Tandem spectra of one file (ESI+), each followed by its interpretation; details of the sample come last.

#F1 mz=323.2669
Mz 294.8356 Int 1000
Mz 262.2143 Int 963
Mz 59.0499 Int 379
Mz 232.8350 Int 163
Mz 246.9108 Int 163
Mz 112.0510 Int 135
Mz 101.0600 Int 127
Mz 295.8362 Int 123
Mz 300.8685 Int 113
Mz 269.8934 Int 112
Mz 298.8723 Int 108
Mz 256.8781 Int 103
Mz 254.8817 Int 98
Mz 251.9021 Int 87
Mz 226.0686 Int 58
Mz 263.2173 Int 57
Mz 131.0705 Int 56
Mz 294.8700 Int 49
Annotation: Fragments with one fitting formula: 112.0510 C4H6N3O+, 101.0600 C5H9O2+. It comes off at 575 s.

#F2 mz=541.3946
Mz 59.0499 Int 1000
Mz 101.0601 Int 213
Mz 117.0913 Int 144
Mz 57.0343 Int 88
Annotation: [M+H]+ of C27H56O10, probably PPG (9), CC(O)COC(C)COC(C)COC(C)COC(C)COC(C)COC(C)COC(C)COC(C)CO. Estimated probability 0.71. It comes off at 577 s.
Ranked candidates for C27H56O10 [M+H]+: 0.71 PPG (9), CC(O)COC(C)COC(C)COC(C)COC(C)COC(C)COC(C)COC(C)COC(C)CO | 0.29 something else

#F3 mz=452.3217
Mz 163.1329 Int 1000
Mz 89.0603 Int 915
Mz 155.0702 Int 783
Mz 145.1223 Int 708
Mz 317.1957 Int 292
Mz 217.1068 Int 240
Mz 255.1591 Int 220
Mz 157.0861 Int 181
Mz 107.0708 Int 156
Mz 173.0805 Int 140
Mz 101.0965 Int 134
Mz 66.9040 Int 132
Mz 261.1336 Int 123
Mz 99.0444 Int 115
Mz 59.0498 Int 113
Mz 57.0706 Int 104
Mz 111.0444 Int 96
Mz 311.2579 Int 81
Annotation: Peaks explained: 217.1068 C10H17O5+, 163.1329 C8H19O3+, 157.0861 C8H13O3+, 155.0702 C8H11O3+, 145.1223 C8H17O2+, 89.0603 C4H9O2+. Tentatively Bis[2-(2-butoxyethoxy)ethyl] hexandioate, CCCCOCCOCCOC(=O)CCCCC(=O)OCCOCCOCCCC (C22H42O8, [M+NH4]+). Estimated probability 0.70. It comes off at 580 s.
Ranked candidates for C22H42O8 [M+NH4]+: 0.70 Bis[2-(2-butoxyethoxy)ethyl] hexandioate, CCCCOCCOCCOC(=O)CCCCC(=O)OCCOCCOCCCC | 0.03 bis[2-(2-butoxyethoxy)ethyl] 2-propylpropanedioate, CCCCOCCOCCOC(=O)C(CCC)C(=O)OCCOCCOCCCC | 0.27 something else

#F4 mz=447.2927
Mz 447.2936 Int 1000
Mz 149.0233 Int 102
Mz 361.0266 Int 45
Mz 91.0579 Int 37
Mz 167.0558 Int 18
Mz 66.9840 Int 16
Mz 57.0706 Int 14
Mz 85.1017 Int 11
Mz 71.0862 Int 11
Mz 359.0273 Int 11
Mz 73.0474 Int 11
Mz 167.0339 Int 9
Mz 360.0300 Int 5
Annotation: Ion formula C21H44NaO8+; adduct and structure open. This ion alone may not settle the call. It comes off at 580 s.

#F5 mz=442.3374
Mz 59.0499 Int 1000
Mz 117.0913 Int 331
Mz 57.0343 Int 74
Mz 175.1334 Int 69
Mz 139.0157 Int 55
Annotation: Assigned ions: 117.0913 C6H13O2+, 59.0499 C3H7O+. [M+NH4]+ of C21H44O8, probably PPG (7), CC(O)COC(C)COC(C)COC(C)COC(C)COC(C)COC(C)CO. Likely class: Organooxygen compounds. Estimated probability 0.84. It comes off at 583 s.
Ranked candidates for C21H44O8 [M+NH4]+: 0.84 PPG (7), CC(O)COC(C)COC(C)COC(C)COC(C)COC(C)COC(C)CO | 0.03 CC(O)COCC(C)OCC(C)OCC(C)OCC(C)OCC(C)OCC(C)O | 0.13 something else

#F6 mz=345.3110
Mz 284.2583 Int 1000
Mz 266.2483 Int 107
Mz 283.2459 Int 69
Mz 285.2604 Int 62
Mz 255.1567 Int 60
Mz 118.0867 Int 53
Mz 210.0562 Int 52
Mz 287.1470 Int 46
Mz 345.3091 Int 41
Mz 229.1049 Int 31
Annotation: Fragments with one fitting formula: 118.0867 C5H12NO2+. Tentative formulas, best first: C19H41N2O3+ 0.43. It comes off at 584 s.

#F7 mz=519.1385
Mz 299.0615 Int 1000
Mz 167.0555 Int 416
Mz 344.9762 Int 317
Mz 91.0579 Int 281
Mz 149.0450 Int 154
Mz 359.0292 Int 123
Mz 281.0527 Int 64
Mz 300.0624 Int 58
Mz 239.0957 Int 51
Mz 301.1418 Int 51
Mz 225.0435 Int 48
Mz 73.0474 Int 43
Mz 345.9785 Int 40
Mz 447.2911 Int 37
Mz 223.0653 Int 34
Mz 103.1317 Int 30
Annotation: Likely siloxane background ion. Estimated probability 0.95. It comes off at 587 s.

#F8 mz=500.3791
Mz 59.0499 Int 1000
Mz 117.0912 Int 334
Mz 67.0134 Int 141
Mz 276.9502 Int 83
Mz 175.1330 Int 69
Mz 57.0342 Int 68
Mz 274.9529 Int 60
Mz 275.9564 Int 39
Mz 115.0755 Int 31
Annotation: Peaks explained: 175.1330 C9H19O3+, 117.0912 C6H13O2+, 59.0499 C3H7O+. Tentatively PPG (8), CC(O)COC(C)COC(C)COC(C)COC(C)COC(C)COC(C)COC(C)CO (C24H50O9, [M+NH4]+). Likely class: Organooxygen compounds. Estimated probability 0.70. It comes off at 590 s.
Ranked candidates for C24H50O9 [M+NH4]+: 0.70 PPG (8), CC(O)COC(C)COC(C)COC(C)COC(C)COC(C)COC(C)COC(C)CO | 0.06 CC(O)COC(C)COC(C)COC(C)COCC(C)OCC(C)OCC(C)OCC(C)O | 0.24 something else

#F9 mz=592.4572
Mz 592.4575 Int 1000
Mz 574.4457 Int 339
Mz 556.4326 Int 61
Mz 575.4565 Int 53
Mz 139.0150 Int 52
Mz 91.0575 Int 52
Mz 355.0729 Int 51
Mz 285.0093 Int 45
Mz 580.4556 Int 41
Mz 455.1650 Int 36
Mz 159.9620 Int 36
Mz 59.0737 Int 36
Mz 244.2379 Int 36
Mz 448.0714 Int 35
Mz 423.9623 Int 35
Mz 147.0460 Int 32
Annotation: Best ion formula, uncertain: C35H62NO6+. It comes off at 591 s.

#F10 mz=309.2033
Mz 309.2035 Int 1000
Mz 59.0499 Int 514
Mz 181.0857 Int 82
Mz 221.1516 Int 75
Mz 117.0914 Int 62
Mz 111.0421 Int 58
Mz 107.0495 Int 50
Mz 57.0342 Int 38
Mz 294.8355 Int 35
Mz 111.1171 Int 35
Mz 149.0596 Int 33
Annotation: Tentatively 2,2,4-Trimethyl-1,3-pentadienol diisobutyrate, CC(C)C(=O)OCC(C)(C)C(OC(=O)C(C)C)C(C)C (C16H30O4, [M+Na]+). Estimated probability 0.52. It comes off at 592 s.
Ranked candidates for C16H30O4 [M+Na]+: 0.52 2,2,4-Trimethyl-1,3-pentadienol diisobutyrate, CC(C)C(=O)OCC(C)(C)C(OC(=O)C(C)C)C(C)C | 0.48 something else

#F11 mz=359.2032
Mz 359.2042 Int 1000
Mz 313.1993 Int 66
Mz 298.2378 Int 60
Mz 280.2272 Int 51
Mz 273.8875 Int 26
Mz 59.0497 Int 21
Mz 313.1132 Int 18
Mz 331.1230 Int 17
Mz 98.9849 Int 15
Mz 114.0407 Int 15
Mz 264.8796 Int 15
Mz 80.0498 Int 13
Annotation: Neutral losses: CH2O2 to 313.1993. Fragments with one fitting formula: 80.0498 C5H6N+, 59.0497 C3H7O+. It comes off at 593 s.

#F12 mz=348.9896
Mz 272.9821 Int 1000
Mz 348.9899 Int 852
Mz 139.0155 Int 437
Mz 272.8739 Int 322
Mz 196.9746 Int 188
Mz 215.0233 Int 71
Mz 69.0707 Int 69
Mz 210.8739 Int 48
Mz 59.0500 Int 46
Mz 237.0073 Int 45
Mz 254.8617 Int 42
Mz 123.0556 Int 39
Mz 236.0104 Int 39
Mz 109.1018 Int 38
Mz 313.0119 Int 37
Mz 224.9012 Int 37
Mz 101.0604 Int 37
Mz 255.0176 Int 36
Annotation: Likely Tris(1-chloro-2-propyl)phosphate, CC(CCl)OP(=O)(OC(C)CCl)OC(C)CCl or a close isomer (C9H18Cl3O4P, [M+Na]+). Likely class: Organic phosphoric acids and derivatives. Estimated probability 0.79. It comes off at 593 s.
Ranked candidates for C9H18Cl3O4P [M+Na]+: 0.46 Tris(1-chloro-2-propyl)phosphate, CC(CCl)OP(=O)(OC(C)CCl)OC(C)CCl | 0.09 Tris(3-chloropropyl) phosphate, O=P(OCCCCl)(OCCCCl)OCCCCl | 0.06 Tris(2-chloropropyl) phosphate, CC(Cl)COP(=O)(OCC(C)Cl)OCC(C)Cl | 0.05 bis(1-chloropropan-2-yl) 2-chloropropyl phosphate, CC(Cl)COP(=O)(OC(C)CCl)OC(C)CCl | 0.34 something else

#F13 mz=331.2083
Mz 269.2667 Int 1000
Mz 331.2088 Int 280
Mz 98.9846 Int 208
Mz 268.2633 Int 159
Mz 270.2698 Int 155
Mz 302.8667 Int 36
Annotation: Best ion formula, uncertain: C15H32NaO6+. This ion alone may not settle the call. Much of the strong signal is not assigned to this ion. It comes off at 593 s.

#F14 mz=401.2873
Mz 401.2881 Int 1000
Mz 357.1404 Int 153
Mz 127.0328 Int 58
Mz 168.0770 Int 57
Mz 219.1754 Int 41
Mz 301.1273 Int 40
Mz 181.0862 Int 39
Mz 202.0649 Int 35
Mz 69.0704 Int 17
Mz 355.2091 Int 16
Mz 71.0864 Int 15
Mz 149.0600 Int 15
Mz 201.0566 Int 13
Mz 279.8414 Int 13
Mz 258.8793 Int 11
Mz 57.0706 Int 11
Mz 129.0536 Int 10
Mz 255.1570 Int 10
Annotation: Fragments with one fitting formula: 168.0770 C7H10N3O2+, 69.0704 C5H9+. It comes off at 599 s.

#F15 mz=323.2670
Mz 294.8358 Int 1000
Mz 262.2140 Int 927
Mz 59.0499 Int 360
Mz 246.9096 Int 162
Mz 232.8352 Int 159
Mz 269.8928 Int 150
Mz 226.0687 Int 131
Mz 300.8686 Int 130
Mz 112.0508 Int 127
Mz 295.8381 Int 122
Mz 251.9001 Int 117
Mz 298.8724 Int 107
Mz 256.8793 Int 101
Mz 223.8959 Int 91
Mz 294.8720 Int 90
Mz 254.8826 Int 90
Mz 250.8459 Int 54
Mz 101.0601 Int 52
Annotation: Main product ions: 262.2140 C15H29NNaO+, 101.0601 C5H9O2+, 59.0499 C3H7O+. Best ion formula, uncertain: C17H36N2NaO2+. Much of the strong signal is not assigned to this ion. It comes off at 602 s.

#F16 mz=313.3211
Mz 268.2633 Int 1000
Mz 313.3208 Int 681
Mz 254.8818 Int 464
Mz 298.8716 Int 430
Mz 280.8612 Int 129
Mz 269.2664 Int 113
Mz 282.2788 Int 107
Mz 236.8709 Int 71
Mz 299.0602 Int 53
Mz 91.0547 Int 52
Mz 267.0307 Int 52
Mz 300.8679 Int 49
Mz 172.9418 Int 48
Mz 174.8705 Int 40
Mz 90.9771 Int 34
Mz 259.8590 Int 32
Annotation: Neutral losses: CH5N to 282.2788, C2H7N to 268.2633. Likely N-[3-(dimethylamino)propyl]tetradecanamide, CCCCCCCCCCCCCC(=O)NCCCN(C)C or a close isomer (C19H40N2O, [M+H]+). It comes off at 607 s.

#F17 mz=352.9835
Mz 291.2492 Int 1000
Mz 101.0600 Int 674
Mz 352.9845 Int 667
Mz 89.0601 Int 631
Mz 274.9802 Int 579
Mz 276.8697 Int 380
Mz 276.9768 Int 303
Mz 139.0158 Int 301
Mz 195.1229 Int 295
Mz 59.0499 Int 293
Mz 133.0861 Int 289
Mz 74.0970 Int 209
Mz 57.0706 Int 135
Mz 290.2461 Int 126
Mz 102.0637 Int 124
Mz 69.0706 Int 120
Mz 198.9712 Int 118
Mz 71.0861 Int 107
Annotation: Fragments with one fitting formula: 133.0861 C6H13O3+, 101.0600 C5H9O2+, 89.0601 C4H9O2+, 74.0970 C4H12N+, 57.0706 C4H9+. It comes off at 607 s.

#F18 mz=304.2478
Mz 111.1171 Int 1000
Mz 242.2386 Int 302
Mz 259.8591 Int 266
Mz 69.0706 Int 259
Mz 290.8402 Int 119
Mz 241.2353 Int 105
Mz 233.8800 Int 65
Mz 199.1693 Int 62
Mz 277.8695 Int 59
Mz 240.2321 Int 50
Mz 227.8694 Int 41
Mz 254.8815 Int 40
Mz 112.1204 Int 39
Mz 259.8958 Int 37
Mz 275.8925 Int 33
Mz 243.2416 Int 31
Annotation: Tentatively 2,2,4-Trimethyl-1,3-pentadienol diisobutyrate, CC(C)C(=O)OCC(C)(C)C(OC(=O)C(C)C)C(C)C (C16H30O4, [M+NH4]+). Estimated probability 0.69. It comes off at 608 s.
Ranked candidates for C16H30O4 [M+NH4]+: 0.69 2,2,4-Trimethyl-1,3-pentadienol diisobutyrate, CC(C)C(=O)OCC(C)(C)C(OC(=O)C(C)C)C(C)C | 0.05 (3-butanoyloxy-2,2,4-trimethylpentyl) butanoate, CCCC(=O)OCC(C)(C)C(OC(=O)CCC)C(C)C | 0.26 something else

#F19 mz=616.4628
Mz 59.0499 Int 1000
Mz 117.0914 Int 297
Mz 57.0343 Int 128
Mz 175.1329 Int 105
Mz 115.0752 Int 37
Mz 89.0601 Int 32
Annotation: Assigned ions: 117.0914 C6H13O2+, 59.0499 C3H7O+. Tentatively PPG (10), CC(O)COC(C)COC(C)COC(C)COC(C)COC(C)COC(C)COC(C)COC(C)COC(C)CO (C30H62O11, [M+NH4]+). Likely class: Organooxygen compounds. Estimated probability 0.58. It comes off at 609 s.
Ranked candidates for C30H62O11 [M+NH4]+: 0.58 PPG (10), CC(O)COC(C)COC(C)COC(C)COC(C)COC(C)COC(C)COC(C)COC(C)COC(C)CO | 0.06 CC(O)COC(C)COC(C)COC(C)COC(C)COCC(C)OCC(C)OCC(C)OCC(C)OCC(C)O | 0.36 something else

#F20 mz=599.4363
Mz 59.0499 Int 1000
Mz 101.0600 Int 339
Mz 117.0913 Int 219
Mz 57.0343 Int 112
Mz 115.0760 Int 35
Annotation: Tentatively CC(O)COC(C)COC(C)COC(C)COC(C)COCC(C)OCC(C)OCC(C)OCC(C)OCC(C)O or a related isomer (C30H62O11, [M+H]+). Estimated probability 0.52. It comes off at 614 s.
Ranked candidates for C30H62O11 [M+H]+: 0.30 PPG (10), CC(O)COC(C)COC(C)COC(C)COC(C)COC(C)COC(C)COC(C)COC(C)COC(C)CO | 0.13 CC(O)COC(C)COC(C)COC(C)COC(C)COCC(C)OCC(C)OCC(C)OCC(C)OCC(C)O | 0.57 something else

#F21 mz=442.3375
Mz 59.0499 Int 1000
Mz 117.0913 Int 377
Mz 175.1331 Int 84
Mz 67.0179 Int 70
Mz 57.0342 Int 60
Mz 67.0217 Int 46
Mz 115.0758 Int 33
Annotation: [M+NH4]+ of C21H44O8, probably PPG (7), CC(O)COC(C)COC(C)COC(C)COC(C)COC(C)COC(C)CO. Likely class: Organooxygen compounds. Estimated probability 0.84. It comes off at 617 s.
Ranked candidates for C21H44O8 [M+NH4]+: 0.84 PPG (7), CC(O)COC(C)COC(C)COC(C)COC(C)COC(C)COC(C)CO | 0.03 CC(O)COCC(C)OCC(C)OCC(C)OCC(C)OCC(C)OCC(C)O | 0.13 something else

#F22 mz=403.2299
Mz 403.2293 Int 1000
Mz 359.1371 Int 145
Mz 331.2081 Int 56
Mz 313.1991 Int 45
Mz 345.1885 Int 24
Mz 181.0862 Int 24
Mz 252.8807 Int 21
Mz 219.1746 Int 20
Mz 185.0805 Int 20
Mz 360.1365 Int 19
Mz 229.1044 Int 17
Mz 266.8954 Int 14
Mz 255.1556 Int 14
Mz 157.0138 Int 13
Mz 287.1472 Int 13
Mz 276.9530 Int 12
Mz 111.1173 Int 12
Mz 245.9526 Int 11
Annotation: Fragments with one fitting formula: 157.0138 C6H5O5+, 111.1173 C8H15+. It comes off at 622 s.

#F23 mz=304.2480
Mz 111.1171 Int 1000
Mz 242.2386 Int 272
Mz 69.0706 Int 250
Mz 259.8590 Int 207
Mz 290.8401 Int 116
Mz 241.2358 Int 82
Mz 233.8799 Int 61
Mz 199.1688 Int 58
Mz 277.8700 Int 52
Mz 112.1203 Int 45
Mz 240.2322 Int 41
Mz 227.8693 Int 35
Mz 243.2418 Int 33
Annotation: Tentatively 2,2,4-Trimethyl-1,3-pentadienol diisobutyrate, CC(C)C(=O)OCC(C)(C)C(OC(=O)C(C)C)C(C)C (C16H30O4, [M+NH4]+). Estimated probability 0.69. It comes off at 630 s.
Ranked candidates for C16H30O4 [M+NH4]+: 0.69 2,2,4-Trimethyl-1,3-pentadienol diisobutyrate, CC(C)C(=O)OCC(C)(C)C(OC(=O)C(C)C)C(C)C | 0.05 (3-butanoyloxy-2,2,4-trimethylpentyl) butanoate, CCCC(=O)OCC(C)(C)C(OC(=O)CCC)C(C)C | 0.26 something else

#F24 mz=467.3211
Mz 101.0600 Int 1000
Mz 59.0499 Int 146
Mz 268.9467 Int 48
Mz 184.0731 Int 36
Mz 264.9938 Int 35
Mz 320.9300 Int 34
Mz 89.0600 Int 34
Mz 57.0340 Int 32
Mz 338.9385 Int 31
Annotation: Assigned ions: 101.0600 C5H9O2+, 59.0499 C3H7O+. Best ion formula, uncertain: C23H47O9+. Estimated probability 0.52. It comes off at 635 s.
Ranked candidates for C23H46O9 [M+H]+: 0.11 CC(=O)OC(C)COC(C)COC(C)COC(C)COC(C)COC(C)COC(C)CO (in silico) | 0.89 something else

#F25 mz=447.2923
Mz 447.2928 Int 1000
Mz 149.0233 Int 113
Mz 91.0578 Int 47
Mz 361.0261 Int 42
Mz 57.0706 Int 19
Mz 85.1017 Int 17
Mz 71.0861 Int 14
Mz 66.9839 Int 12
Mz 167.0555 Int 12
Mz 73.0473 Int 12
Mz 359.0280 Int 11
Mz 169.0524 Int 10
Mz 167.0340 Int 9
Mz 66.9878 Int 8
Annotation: Ion formula C21H44NaO8+; adduct and structure open. This ion alone may not settle the call. It comes off at 636 s.

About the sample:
Organism or sample type: Bathymodiolus brooksi
Acquired on: Q Exactive
Preparation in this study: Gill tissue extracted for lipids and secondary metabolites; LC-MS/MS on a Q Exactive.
Material: gill tissue
Data set: Bathymodiolus comp
Tags: metabolomics
